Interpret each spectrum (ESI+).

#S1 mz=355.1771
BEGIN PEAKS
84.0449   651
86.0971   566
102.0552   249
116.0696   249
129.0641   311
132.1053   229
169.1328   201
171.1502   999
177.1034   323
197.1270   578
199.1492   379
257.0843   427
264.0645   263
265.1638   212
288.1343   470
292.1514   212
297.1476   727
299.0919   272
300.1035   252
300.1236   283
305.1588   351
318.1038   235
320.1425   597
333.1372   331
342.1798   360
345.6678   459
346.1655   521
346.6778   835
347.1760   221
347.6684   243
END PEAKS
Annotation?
Tentative composition C19H23N4O3+. A better scan would help confirm this. Retention 2.9 min.

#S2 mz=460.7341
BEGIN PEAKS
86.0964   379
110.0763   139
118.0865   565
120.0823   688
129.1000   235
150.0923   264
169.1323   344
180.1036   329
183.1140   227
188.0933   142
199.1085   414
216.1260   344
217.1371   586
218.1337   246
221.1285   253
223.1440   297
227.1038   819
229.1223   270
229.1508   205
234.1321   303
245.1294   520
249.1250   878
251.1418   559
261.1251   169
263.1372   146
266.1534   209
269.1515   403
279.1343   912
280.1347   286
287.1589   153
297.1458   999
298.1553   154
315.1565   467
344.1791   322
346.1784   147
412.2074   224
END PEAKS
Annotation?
By mass alone: 118.0865 C5H12NO2+, 86.0964 C5H12N+. Commonly read as 86.0964 (leucine or isoleucine immonium), though other structures fit. No formula scored well. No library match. Retention 2.7 min.

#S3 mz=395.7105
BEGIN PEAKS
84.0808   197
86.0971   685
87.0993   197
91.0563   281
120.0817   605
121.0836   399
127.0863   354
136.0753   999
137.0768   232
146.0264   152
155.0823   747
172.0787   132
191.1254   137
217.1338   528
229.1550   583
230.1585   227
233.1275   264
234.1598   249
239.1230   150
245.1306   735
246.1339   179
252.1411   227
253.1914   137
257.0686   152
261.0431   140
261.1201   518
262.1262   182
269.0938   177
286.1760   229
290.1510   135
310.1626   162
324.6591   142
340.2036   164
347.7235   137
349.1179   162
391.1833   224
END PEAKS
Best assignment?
By mass alone: 120.0817 C8H10N+, 86.0971 C5H12N+, 84.0808 C5H10N+. Commonly read as 120.0817 (phenylalanine immonium), 86.0971 (leucine or isoleucine immonium), 84.0808 (lysine or pipecolate immonium), though other structures fit. No formula scored well. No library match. Retention 3.0 min.

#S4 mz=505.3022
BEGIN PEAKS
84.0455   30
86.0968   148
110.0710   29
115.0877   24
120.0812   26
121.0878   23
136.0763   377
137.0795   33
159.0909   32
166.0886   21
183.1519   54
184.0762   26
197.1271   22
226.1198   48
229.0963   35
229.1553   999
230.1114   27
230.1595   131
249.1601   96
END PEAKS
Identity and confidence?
Tentatively CCC(C)C(NC(=O)C1CCCN1C(=O)C(NC(=O)C(N)Cc1ccc(O)cc1)C(C)CC)C(=O)O or a related isomer (C26H40N4O6, [M+H]+). Retention 2.7 min.
Candidates for C26H40N4O6 [M+H]+, with the chance of each: CCC(C)C(NC(=O)C1CCCN1C(=O)C(NC(=O)C(N)Cc1ccc(O)cc1)C(C)CC)C(=O)O (38%); CCC(C)C(NC(=O)C1CCCN1C(=O)C(CC(C)C)NC(=O)C(N)Cc1ccc(O)cc1)C(=O)O (in silico) (3%); CCC(C)C(NC(=O)C(N)Cc1ccc(O)cc1)C(=O)N1CCCC1C(=O)NC(CC(C)C)C(=O)O (in silico) (3%); other (56%)
Peaks: 249.1601 C14H21N2O2+; 229.1553 C11H21N2O3+; 136.0763 C8H10NO+; 86.0968 C5H12N+

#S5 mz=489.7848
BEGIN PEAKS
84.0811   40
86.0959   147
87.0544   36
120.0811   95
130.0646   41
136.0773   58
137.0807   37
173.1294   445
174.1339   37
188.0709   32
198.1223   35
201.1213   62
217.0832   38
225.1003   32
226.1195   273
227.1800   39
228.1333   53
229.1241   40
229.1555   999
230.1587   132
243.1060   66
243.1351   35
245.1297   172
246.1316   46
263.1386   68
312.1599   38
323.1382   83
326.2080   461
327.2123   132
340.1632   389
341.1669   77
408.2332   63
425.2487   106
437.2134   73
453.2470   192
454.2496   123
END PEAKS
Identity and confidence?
By mass alone: 120.0811 C8H10N+, 86.0959 C5H12N+. No formula scored well. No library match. Retention 2.8 min.

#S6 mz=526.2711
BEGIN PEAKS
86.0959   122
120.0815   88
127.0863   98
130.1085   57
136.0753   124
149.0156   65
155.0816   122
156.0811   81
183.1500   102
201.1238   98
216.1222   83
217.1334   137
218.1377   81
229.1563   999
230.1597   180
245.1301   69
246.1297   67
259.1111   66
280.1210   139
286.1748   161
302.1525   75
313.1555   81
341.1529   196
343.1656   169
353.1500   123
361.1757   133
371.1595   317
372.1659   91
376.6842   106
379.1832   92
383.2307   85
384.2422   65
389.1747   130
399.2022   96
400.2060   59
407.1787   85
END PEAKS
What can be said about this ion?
By mass alone: 156.0811 C11H10N+, 155.0816 C7H11N2O2+, 120.0815 C8H10N+, 86.0959 C5H12N+. No formula scored well. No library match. Retention 3.0 min.

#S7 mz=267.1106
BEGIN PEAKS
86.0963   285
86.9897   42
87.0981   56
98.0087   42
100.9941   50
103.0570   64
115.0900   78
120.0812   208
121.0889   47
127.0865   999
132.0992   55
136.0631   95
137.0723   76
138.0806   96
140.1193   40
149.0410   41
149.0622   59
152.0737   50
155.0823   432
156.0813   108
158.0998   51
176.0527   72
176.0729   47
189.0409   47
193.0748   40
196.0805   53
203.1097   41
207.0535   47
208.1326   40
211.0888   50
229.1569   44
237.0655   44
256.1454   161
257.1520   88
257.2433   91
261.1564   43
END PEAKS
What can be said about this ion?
Ion C11H15N4O4+, likely [M+H]+ of C11H14N4O4; structure open. A better scan would help confirm this. Retention 2.8 min.
Peaks: 189.0409 C8H5N4O2+; 155.0823 C7H11N2O2+; 127.0865 C6H11N2O+; 120.0812 C8H10N+; 86.0963 C5H12N+

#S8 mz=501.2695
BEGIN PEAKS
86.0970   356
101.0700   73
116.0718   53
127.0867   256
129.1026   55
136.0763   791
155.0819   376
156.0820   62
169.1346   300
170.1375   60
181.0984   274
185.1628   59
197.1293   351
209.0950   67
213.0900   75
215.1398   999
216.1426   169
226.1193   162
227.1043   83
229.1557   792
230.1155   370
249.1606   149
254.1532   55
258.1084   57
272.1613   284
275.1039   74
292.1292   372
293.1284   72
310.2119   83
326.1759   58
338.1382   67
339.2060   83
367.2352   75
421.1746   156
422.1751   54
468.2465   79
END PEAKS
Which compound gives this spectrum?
By mass alone: 136.0763 C8H10NO+, 129.1026 C6H13N2O+, 101.0700 C4H9N2O+, 86.0970 C5H12N+. Commonly read as 136.0763 (tyrosine immonium), 86.0970 (leucine or isoleucine immonium), though other structures fit. No formula scored well. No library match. Retention 2.7 min.

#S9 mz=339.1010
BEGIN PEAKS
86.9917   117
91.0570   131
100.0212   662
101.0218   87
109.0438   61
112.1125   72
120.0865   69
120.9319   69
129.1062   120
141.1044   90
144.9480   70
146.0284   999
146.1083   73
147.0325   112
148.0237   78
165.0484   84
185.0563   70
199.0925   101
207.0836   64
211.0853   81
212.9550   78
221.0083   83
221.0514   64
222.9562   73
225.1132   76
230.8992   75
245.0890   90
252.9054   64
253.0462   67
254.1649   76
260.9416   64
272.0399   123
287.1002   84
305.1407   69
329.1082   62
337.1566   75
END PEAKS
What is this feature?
Tentative composition C15H19N2O5S+. A better scan would help confirm this. Retention 2.9 min.

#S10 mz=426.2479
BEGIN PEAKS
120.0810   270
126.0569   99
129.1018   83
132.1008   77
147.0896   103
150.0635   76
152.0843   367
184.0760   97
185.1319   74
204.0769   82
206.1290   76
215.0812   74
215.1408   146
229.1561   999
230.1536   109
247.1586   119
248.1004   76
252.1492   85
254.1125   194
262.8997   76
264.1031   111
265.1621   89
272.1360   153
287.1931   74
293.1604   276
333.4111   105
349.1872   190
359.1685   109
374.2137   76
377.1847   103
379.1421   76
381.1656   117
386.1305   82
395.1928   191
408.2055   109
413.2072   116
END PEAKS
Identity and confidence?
Tentative composition C22H36NO7+. Much of the strong signal is not assigned to this ion. Retention 3.0 min.

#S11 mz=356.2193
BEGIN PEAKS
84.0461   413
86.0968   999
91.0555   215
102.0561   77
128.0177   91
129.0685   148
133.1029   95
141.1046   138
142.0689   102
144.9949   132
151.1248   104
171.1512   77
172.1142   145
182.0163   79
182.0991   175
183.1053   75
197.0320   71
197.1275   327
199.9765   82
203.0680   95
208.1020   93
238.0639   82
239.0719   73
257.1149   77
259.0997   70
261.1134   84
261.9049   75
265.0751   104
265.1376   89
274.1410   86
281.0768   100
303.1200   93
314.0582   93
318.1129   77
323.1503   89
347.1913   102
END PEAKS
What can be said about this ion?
Tentative composition C17H30N3O5+. A better scan would help confirm this. Retention 3.0 min.

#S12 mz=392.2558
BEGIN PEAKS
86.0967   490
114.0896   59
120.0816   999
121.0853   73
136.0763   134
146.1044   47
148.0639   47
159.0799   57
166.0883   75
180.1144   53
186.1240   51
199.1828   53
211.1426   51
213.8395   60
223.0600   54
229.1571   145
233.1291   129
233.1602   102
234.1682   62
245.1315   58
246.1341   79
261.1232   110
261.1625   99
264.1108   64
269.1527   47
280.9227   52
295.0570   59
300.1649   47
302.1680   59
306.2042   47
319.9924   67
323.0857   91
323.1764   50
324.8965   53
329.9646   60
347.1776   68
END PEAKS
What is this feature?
Ion C21H34N3O4+, likely [M+H]+ of C21H33N3O4; structure open. A better scan would help confirm this. Retention 3.0 min.
Candidates for C21H33N3O4 [M+H]+, with the chance of each: Leu-Phe-Leu, CC(C)CC(N)C(=O)NC(Cc1ccccc1)C(=O)NC(CC(C)C)C(=O)O (12%); Ile-Phe-Leu, CCC(C)C(N)C(=O)NC(Cc1ccccc1)C(=O)NC(CC(C)C)C(=O)O (11%); Phe-Leu-Leu, CC(C)CC(NC(=O)C(CC(C)C)NC(=O)C(N)Cc1ccccc1)C(=O)O (6%); Phe-Ile-Ile, CCC(C)C(NC(=O)C(NC(=O)C(N)Cc1ccccc1)C(C)CC)C(=O)O (6%); Phe-Leu-Ile, CCC(C)C(NC(=O)C(CC(C)C)NC(=O)C(N)Cc1ccccc1)C(=O)O (6%); other (59%)
Peaks: 269.1527 C18H21O2+; 261.1625 C20H21+; 261.1232 C14H17N2O3+; 245.1315 C19H17+; 233.1291 C13H17N2O2+; 229.1571 C14H19N3+•; 186.1240 C8H16N3O2+; 159.0799 C11H11O+; 136.0763 C8H10NO+; 120.0816 C8H10N+; 86.0967 C5H12N+

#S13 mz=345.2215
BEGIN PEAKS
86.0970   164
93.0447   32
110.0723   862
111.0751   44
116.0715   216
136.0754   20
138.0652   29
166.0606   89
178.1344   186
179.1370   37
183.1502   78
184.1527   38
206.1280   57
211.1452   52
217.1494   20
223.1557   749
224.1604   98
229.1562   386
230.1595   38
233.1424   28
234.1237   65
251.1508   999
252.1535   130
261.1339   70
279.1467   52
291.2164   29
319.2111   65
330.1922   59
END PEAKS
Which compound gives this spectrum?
Likely magnesium adduct ion: MgC13H34N2O5Na+. Retention 2.8 min.

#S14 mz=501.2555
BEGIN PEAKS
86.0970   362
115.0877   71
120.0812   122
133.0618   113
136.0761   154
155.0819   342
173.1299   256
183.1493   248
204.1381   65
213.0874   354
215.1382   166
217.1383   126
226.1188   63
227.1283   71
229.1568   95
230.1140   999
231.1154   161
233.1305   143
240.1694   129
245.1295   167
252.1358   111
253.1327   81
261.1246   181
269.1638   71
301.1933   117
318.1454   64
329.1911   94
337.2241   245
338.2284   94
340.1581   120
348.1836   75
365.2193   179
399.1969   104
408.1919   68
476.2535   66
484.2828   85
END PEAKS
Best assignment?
By mass alone: 136.0761 C8H10NO+, 120.0812 C8H10N+, 86.0970 C5H12N+. Commonly read as 136.0761 (tyrosine immonium), 86.0970 (leucine or isoleucine immonium), though other structures fit. No formula scored well. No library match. Retention 2.8 min.

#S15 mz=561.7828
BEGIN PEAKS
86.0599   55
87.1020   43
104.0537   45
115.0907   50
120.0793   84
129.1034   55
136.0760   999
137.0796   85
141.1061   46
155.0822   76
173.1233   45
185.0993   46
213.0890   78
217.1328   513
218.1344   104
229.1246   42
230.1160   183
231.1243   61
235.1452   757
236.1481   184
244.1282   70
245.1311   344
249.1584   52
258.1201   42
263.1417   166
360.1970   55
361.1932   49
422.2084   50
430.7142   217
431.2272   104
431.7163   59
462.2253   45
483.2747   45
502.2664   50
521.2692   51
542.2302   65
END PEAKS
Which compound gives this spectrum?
By mass alone: 136.0760 C8H10NO+, 86.0599 C4H8NO+. Commonly read as 136.0760 (tyrosine immonium), though other structures fit. No formula scored well. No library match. Retention 2.9 min.

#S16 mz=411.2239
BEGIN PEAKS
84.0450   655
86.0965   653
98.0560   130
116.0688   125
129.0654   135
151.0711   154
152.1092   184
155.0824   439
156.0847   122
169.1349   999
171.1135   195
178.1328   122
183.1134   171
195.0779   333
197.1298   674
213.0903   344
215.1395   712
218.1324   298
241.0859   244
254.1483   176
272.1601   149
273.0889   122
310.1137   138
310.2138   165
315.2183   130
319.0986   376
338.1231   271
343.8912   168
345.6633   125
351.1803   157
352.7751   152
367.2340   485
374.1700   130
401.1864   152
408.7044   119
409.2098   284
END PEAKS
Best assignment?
Tentative composition C19H31N4O6+. Retention 2.9 min.

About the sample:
MS platform: maXis
Preparation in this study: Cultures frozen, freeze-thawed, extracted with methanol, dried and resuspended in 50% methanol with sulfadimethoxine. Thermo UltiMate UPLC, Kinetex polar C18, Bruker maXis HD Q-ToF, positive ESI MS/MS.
Run details: extract: methanol; run type: medium control; method: polar C18 reverse phase, positive ESI, maXis Q-ToF; time: 72 h anaerobic incubation
Title: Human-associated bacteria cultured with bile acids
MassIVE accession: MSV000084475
